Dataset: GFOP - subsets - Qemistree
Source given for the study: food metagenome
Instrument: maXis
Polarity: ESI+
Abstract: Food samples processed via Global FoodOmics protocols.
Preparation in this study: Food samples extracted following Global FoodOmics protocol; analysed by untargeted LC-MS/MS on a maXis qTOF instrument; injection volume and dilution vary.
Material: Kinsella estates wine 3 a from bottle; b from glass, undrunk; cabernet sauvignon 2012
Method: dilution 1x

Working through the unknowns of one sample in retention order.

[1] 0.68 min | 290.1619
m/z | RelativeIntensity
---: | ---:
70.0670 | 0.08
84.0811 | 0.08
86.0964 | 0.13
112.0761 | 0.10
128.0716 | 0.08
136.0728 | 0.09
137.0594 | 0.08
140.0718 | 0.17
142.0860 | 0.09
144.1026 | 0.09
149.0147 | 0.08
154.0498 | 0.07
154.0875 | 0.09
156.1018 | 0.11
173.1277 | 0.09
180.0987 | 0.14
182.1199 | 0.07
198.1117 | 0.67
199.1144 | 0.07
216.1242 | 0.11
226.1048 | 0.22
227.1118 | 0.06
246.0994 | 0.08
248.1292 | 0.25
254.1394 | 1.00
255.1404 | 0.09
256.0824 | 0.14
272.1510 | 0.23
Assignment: Mass differences fit H2O to 272.1510. Small ions: 144.1026 C7H14NO2+, 112.0761 C6H10NO+, 86.0964 C5H12N+, 84.0811 C5H10N+. No confident formula. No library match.

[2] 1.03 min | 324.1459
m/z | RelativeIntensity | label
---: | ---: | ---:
112.0771 | 0.05 | 
114.0937 | 0.09 | 
116.0712 | 0.09 | C5H10NO2+
120.0795 | 0.10 | 
123.0837 | 0.05 | 
149.0611 | 0.09 | 
150.0908 | 0.40 | C9H12NO+
162.0520 | 0.05 | 
163.0395 | 0.09 | C9H7O3+
165.0537 | 0.15 | 
167.0708 | 1.00 | C9H11O3+
168.0723 | 0.13 | 
177.0562 | 0.18 | 
193.0491 | 0.09 | C10H9O4+
194.0839 | 0.08 | 
196.0986 | 0.13 | 
211.0596 | 0.05 | C10H11O5+
212.0894 | 0.08 | 
213.1242 | 0.19 | 
224.1296 | 0.08 | 
230.1029 | 0.19 | C10H16NO5+ (loss of C6H6O)
248.1117 | 0.08 | 
268.1136 | 0.06 | 
278.1390 | 0.74 | C15H20NO4+ (loss of CH2O2)
279.1399 | 0.09 | 
286.1285 | 0.21 | C13H20NO6+ (loss of C3H2)
322.2025 | 0.05 | 
324.1452 | 0.06 | C16H22NO6+ (precursor)
Assignment: Ion formula probably C16H22NO6+.

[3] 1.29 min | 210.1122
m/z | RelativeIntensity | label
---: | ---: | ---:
82.0651 | 0.04 | 
91.0548 | 0.15 | C7H7+
95.0484 | 0.04 | 
106.0671 | 0.06 | 
107.0486 | 0.04 | 
109.0654 | 0.03 | 
119.0500 | 0.15 | C8H7O+ (loss of C3H9NO2)
120.0808 | 0.04 | 
122.0252 | 0.04 | 
122.0607 | 0.05 | C7H8NO+ (loss of C4H8O2)
123.0432 | 0.03 | 
123.0687 | 0.03 | 
124.0759 | 0.13 | C7H10NO+ (loss of C4H6O2)
136.0748 | 0.36 | 
148.0769 | 0.10 | C9H10NO+ (loss of C2H6O2)
166.0867 | 1.00 | C9H12NO2+ (loss of C2H4O)
167.0892 | 0.05 | 
Assignment: Ion formula probably C11H16NO3+.

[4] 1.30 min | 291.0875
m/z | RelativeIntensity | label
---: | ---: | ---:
91.0560 | 0.08 | 
111.0409 | 0.05 | 
116.0704 | 0.07 | 
117.0717 | 0.04 | 
119.0742 | 0.04 | 
123.0447 | 0.60 | C7H7O2+
135.0458 | 0.06 | 
136.0769 | 0.07 | 
137.0234 | 0.06 | C7H5O3+
139.0393 | 1.00 | C7H7O3+
140.0434 | 0.06 | 
143.0491 | 0.10 | C10H7O+
147.0440 | 0.34 | C9H7O2+
149.0596 | 0.05 | C9H9O2+
151.0789 | 0.10 | 
161.0594 | 0.12 | C10H9O2+
165.0659 | 0.11 | 
170.0958 | 0.08 | 
179.0708 | 0.09 | C10H11O3+
188.0721 | 0.08 | 
189.0544 | 0.05 | C11H9O3+
191.0518 | 0.05 | 
191.0848 | 0.12 | 
199.0593 | 0.26 | 
207.0649 | 0.12 | C11H11O4+ (loss of C4H4O2)
220.1329 | 0.06 | 
230.1156 | 0.08 | 
248.1306 | 0.08 | 
Assignment: [M+H]+ of C15H14O6; best candidate, uncertain: epicatechin, Oc1cc(O)c2c(c1)OC(c1ccc(O)c(O)c1)C(O)C2. Likely class: Flavonoids.
Candidates for C15H14O6 [M+H]+, with the chance of each: epicatechin, Oc1cc(O)c2c(c1)OC(c1ccc(O)c(O)c1)C(O)C2 (0.56) | 3`,4,4`,5,7-Pentahydroxyflavan, Oc1cc(O)c2c(c1)OC(c1ccc(O)c(O)c1)CC2O (0.08) | not listed (0.36)

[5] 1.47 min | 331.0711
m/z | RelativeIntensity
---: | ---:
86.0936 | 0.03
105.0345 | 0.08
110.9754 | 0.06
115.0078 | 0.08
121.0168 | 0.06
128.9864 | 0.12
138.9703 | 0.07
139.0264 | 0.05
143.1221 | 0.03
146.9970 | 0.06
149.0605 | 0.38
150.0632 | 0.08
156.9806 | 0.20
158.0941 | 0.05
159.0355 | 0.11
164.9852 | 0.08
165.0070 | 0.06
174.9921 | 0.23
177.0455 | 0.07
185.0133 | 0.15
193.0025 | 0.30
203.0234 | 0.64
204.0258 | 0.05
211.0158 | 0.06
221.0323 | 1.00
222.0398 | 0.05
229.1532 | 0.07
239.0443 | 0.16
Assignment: Likely calcium adduct ion: CaC12H19O8+.

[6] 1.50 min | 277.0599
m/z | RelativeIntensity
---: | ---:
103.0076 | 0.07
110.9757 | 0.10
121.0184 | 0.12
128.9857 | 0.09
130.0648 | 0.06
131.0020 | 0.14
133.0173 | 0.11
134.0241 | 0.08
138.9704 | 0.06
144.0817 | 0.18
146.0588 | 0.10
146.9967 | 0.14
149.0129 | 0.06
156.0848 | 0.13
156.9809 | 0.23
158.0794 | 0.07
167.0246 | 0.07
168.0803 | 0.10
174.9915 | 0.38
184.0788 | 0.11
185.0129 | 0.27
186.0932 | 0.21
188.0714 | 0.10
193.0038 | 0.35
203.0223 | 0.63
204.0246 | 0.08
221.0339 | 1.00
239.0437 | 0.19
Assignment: Likely metal adduct ion.

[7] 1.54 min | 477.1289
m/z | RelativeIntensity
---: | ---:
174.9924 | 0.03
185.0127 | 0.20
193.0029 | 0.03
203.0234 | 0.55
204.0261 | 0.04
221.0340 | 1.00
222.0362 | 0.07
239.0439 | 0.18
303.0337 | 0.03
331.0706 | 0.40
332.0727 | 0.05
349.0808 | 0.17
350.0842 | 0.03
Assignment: Likely metal adduct ion.

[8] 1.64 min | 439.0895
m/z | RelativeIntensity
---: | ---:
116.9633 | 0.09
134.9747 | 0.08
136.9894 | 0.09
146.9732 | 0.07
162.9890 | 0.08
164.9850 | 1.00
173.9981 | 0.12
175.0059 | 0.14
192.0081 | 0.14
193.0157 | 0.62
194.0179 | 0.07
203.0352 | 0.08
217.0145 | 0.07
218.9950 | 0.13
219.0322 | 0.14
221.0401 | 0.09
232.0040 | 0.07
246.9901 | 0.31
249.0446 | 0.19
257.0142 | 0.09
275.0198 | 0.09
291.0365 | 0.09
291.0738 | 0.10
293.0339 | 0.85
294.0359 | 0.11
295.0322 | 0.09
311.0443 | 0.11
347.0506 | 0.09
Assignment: No confident formula. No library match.

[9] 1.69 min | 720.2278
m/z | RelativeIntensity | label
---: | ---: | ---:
135.0433 | 0.05 | 
139.0398 | 0.17 | C7H7O3+
153.0551 | 0.94 | C8H9O3+
163.0414 | 0.36 | 
164.0415 | 0.04 | 
193.0507 | 0.08 | C10H9O4+
285.0752 | 0.07 | C16H13O5+
287.0905 | 0.11 | 
288.0950 | 0.07 | 
289.0730 | 0.04 | 
291.0837 | 0.08 | 
297.0771 | 0.26 | C17H13O5+
301.0725 | 0.11 | 
302.0753 | 0.04 | 
313.0699 | 0.04 | 
315.0860 | 1.00 | C17H15O6+
316.0924 | 0.30 | 
435.1025 | 0.06 | 
453.1160 | 0.05 | 
605.1659 | 0.20 | C32H29O12+
Assignment: Ion formula probably C37H38NO14+.

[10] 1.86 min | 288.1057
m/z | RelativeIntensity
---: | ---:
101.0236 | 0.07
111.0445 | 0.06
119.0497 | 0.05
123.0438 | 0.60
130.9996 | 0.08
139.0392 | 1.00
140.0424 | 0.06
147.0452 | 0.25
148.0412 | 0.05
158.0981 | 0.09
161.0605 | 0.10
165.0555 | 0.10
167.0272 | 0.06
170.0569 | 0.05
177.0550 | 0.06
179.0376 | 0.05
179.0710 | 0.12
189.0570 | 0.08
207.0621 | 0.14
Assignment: Small ions: 111.0445 C6H7O2+, 101.0236 C4H5O3+. No confident formula. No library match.

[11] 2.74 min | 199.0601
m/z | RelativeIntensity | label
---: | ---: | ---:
77.0387 | 0.03 | 
95.0490 | 0.16 | C6H7O+
96.0544 | 0.03 | 
97.0297 | 0.10 | 
105.0451 | 0.09 | 
108.0225 | 0.03 | 
110.0344 | 0.03 | 
111.0424 | 0.06 | 
120.0168 | 0.04 | 
121.0388 | 0.05 | 
125.0238 | 0.78 | C6H5O3+ (loss of C3H6O2)
126.0270 | 0.05 | 
137.0199 | 0.08 | 
138.0343 | 0.04 | 
139.0373 | 0.05 | 
140.0470 | 1.00 | C7H8O3+•
141.0506 | 0.07 | 
176.9815 | 0.03 | 
181.0517 | 0.07 | 
Assignment: Ion formula probably C9H11O5+. The call may need more than this one scan.
Candidates for C9H10O5 [M+H]+, with the chance of each: Syringic acid, COc1cc(C(=O)O)cc(OC)c1O (0.47) | not listed (0.53)

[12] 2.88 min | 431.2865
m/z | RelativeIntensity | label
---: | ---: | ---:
72.0822 | 0.17 | 
86.0972 | 0.28 | C5H12N+
147.0444 | 0.10 | C9H7O2+
171.1497 | 1.00 | C9H19N2O+
172.1558 | 0.08 | 
185.1649 | 0.19 | C10H21N2O+
186.1224 | 0.08 | 
199.1461 | 0.46 | 
200.1493 | 0.04 | 
213.1593 | 0.06 | C11H21N2O2+
215.1409 | 0.10 | 
233.1491 | 0.28 | C10H21N2O4+
317.0988 | 0.04 | 
429.2116 | 0.07 | 
Assignment: Ion C20H39N4O6+, likely [M+H]+ of C20H38N4O6; structure open.
Candidates for C20H38N4O6 [M+H]+, with the chance of each: CC(C)CC(NC(=O)C(NC(=O)C(N)C(C)C)C(C)C)C(=O)NC(C(=O)O)C(C)O (in silico) (0.08) | CCC(C)C(NC(=O)C(NC(=O)C(N)C(C)C)C(C)C)C(=O)NC(C(=O)O)C(C)O (in silico) (0.05) | not listed (0.87)

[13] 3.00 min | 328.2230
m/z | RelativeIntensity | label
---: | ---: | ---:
70.0657 | 0.06 | C4H8N+
91.0547 | 0.03 | 
116.0692 | 0.02 | 
119.0491 | 0.18 | C8H7O+
136.0755 | 0.05 | C8H10NO+
147.0440 | 1.00 | C9H7O2+
148.0477 | 0.10 | 
149.0599 | 0.03 | 
183.1513 | 0.03 | 
215.1389 | 0.15 | C10H19N2O3+
229.1540 | 0.08 | 
Assignment: Ion C16H30N3O4+, likely [M+H]+ of C16H29N3O4; structure open. A better scan would help confirm this.
Candidates for C16H29N3O4 [M+H]+, with the chance of each: CCC(C)C(NC(=O)C1CCCN1C(=O)C(N)C(C)C)C(=O)O (0.23) | Diprotin B, CC(C)CC(NC(=O)C1CCCN1C(=O)C(N)C(C)C)C(=O)O (0.15) | Ile-Pro-Val, CCC(C)C(N)C(=O)N1CCCC1C(=O)NC(C(=O)O)C(C)C (0.03) | not listed (0.59)

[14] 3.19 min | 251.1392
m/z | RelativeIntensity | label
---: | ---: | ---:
93.0728 | 0.08 | 
103.0549 | 0.18 | C8H7+
116.9845 | 0.06 | 
118.0601 | 0.06 | 
120.0813 | 1.00 | C8H10N+
130.0650 | 0.08 | C9H8N+
146.0599 | 0.13 | C9H8NO+
149.0042 | 0.05 | 
188.0717 | 0.06 | C11H10NO2+ (loss of C2H9NO)
234.0431 | 0.13 | 
Assignment: Tentatively 2-[[(2S)-2-aminobutanoyl]amino]-3-phenylpropanoic acid, CCC(N)C(=O)NC(Cc1ccccc1)C(=O)O or a related isomer (C13H18N2O3, [M+H]+). Likely class: Carboxylic acids and derivatives.

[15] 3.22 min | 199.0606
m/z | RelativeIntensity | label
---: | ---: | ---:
79.0175 | 0.06 | C5H3O+
81.0342 | 0.30 | C5H5O+
97.0289 | 0.06 | C5H5O2+
107.0128 | 0.60 | 
108.0194 | 0.04 | 
109.0292 | 0.53 | C6H5O2+ (loss of C3H6O3)
125.0236 | 0.57 | C6H5O3+ from *c1cc(O)c(O)c(O)c1
127.0388 | 0.28 | C6H7O3+ from *c1cc(O)c(O)c(O)c1
135.0074 | 0.13 | 
137.0353 | 0.05 | 
143.0331 | 0.08 | 
153.0193 | 1.00 | C7H5O4+ (loss of C2H6O)
154.0241 | 0.04 | 
171.0294 | 0.04 | C7H7O5+ (loss of C2H4)
Assignment: Likely Ethyl gallate, CCOC(=O)c1cc(O)c(O)c(O)c1 (C9H10O5, [M+H]+).
Candidates for C9H10O5 [M+H]+, with the chance of each: Ethyl gallate, CCOC(=O)c1cc(O)c(O)c(O)c1 (0.90) | not listed (0.10)

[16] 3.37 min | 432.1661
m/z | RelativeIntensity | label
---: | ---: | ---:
123.0446 | 0.18 | C7H7O2+
147.0444 | 0.09 | C9H7O2+
153.0555 | 0.06 | C8H9O3+
165.0549 | 1.00 | C9H9O3+
166.0580 | 0.10 | 
177.0553 | 0.02 | 
195.0650 | 0.05 | C10H11O4+
207.0659 | 0.10 | C11H11O4+
299.0911 | 0.02 | 
317.1023 | 0.53 | C17H17O6+
318.1055 | 0.10 | 
Assignment: Ion formula probably C22H26NO8+.

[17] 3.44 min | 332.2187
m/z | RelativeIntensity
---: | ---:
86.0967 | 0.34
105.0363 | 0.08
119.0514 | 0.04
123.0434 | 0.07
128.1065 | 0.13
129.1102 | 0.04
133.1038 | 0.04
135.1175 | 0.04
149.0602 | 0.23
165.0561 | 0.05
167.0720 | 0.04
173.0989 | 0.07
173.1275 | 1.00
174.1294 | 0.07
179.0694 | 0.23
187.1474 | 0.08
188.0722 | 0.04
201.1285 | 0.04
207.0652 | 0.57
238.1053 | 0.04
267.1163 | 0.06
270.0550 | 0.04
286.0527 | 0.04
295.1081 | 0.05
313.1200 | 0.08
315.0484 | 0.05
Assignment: Composition C15H30N3O5+; not identified further. A better scan would help confirm this.

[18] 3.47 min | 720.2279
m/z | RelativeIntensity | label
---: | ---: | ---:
123.0446 | 0.11 | C7H7O2+
153.0551 | 1.00 | C8H9O3+
163.0373 | 0.30 | 
165.0536 | 0.09 | 
181.0498 | 0.09 | C9H9O4+
193.0499 | 0.28 | C10H9O4+
259.0595 | 0.09 | 
273.0741 | 0.20 | 
283.0590 | 0.08 | 
285.0757 | 0.11 | C16H13O5+
297.0769 | 0.24 | C17H13O5+
298.0760 | 0.09 | 
301.0733 | 0.34 | C19H11NO3+•
313.0694 | 0.16 | 
315.0863 | 0.83 | C17H15O6+
316.0923 | 0.15 | 
331.0808 | 0.46 | C17H15O7+
357.0939 | 0.07 | 
399.0701 | 0.14 | 
411.1066 | 0.09 | C22H19O8+
435.1094 | 0.36 | C24H19O8+
445.1516 | 0.08 | C23H25O9+
453.1179 | 0.28 | C24H21O9+
454.1270 | 0.09 | 
517.1302 | 0.21 | 
605.1655 | 0.42 | C32H29O12+
606.1706 | 0.19 | 
607.1721 | 0.08 | 
Assignment: Ion formula probably C37H38NO14+.

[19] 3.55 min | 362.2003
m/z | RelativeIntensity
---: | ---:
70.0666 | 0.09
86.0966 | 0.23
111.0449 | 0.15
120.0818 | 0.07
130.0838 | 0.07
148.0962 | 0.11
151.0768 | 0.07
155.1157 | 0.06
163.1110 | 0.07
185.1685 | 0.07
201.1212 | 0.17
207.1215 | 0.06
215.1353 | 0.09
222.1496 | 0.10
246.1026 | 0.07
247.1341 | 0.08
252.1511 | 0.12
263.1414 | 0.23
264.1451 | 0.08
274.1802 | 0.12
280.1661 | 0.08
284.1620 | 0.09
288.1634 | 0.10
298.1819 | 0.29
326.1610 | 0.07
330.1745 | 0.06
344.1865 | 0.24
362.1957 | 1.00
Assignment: Mass differences fit CH4O to 330.1745. Small ions: 111.0449 C6H7O2+, 86.0966 C5H12N+. No confident formula. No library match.
